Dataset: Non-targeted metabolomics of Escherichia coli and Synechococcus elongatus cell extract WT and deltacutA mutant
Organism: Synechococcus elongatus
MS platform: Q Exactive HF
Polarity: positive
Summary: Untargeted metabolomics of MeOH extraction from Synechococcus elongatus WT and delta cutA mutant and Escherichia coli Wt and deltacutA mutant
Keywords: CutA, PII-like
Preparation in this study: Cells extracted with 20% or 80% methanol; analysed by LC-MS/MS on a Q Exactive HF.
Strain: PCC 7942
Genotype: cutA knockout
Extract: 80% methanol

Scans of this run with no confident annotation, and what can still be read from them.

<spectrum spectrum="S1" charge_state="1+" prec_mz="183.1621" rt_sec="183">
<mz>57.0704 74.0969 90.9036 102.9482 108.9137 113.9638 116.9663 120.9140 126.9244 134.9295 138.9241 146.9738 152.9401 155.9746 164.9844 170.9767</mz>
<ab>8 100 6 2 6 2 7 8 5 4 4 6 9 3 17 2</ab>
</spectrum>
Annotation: Fragments with one fitting formula: 74.0969 C4H12N+.

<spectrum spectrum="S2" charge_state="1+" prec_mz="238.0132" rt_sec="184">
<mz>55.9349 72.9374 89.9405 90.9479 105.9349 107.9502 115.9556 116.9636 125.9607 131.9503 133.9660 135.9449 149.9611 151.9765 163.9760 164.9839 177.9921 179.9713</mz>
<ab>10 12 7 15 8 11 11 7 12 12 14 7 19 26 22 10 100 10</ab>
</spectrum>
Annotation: Likely inorganic or metal-containing ion.

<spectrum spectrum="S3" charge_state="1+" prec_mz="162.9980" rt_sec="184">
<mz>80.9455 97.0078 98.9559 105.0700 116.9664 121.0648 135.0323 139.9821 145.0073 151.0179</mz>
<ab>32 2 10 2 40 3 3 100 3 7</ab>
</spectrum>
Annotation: Likely inorganic or metal-containing ion.

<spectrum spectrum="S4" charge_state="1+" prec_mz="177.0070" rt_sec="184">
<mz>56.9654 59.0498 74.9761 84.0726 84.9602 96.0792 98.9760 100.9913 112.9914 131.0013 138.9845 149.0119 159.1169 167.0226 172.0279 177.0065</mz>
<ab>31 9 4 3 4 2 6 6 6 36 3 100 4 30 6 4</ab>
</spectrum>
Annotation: Likely calcium adduct ion: CaC4H9O5+.

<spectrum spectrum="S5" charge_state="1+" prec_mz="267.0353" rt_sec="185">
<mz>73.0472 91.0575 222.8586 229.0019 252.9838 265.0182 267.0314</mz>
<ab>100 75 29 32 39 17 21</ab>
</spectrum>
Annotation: Likely metal adduct ion. This scan alone may not settle the call.

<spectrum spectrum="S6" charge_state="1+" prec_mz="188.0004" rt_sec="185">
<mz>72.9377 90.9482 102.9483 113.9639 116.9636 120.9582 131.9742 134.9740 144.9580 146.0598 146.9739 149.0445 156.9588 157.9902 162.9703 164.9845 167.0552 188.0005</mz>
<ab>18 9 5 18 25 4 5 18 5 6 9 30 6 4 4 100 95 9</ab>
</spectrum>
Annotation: Likely inorganic or metal-containing ion.

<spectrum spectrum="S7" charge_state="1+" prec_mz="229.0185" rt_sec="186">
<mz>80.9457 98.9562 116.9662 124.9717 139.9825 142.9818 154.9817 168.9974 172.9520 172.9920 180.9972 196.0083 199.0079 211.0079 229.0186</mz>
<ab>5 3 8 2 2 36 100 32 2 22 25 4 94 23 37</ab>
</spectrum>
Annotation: Mass differences fit H2O to 211.0079, CH2O to 199.0079, C2H4O2 to 168.9974.

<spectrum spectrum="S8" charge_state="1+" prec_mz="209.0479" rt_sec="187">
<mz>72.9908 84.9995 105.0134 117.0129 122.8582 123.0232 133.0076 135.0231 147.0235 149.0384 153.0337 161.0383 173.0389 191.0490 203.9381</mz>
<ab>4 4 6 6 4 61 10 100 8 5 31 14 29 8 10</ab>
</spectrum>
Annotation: Likely calcium adduct ion: CaC9H13O3+.

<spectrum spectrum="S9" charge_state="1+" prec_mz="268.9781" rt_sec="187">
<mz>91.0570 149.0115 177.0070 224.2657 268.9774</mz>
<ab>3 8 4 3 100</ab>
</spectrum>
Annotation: Likely inorganic or metal-containing ion. This scan alone may not settle the call.

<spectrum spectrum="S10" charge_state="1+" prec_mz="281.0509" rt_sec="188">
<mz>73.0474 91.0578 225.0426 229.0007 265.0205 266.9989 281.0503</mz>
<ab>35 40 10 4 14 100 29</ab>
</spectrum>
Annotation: Likely siloxane background ion.

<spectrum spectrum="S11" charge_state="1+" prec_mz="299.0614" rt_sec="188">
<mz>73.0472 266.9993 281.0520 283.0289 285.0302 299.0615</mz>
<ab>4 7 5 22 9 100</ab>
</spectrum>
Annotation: Likely metal adduct ion.

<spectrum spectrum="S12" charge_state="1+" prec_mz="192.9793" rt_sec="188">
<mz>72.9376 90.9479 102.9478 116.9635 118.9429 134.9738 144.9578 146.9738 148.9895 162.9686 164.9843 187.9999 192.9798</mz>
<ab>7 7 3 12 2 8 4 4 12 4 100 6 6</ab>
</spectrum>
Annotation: Likely inorganic or metal-containing ion.

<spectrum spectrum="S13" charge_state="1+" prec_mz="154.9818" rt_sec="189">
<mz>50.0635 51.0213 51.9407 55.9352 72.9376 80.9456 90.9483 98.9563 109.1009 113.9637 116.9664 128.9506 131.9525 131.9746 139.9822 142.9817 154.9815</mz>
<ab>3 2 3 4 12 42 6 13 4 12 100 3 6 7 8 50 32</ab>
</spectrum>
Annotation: Likely inorganic or metal-containing ion.

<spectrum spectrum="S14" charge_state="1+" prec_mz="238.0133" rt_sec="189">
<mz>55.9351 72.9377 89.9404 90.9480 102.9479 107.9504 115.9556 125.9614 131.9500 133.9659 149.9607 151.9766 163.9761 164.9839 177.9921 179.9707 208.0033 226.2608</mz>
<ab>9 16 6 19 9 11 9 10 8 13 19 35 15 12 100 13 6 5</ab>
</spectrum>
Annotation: Likely inorganic or metal-containing ion.

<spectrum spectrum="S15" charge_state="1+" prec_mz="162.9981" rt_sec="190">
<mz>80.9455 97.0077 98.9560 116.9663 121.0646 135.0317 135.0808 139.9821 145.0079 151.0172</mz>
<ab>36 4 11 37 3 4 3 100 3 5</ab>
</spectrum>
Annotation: Likely inorganic or metal-containing ion.
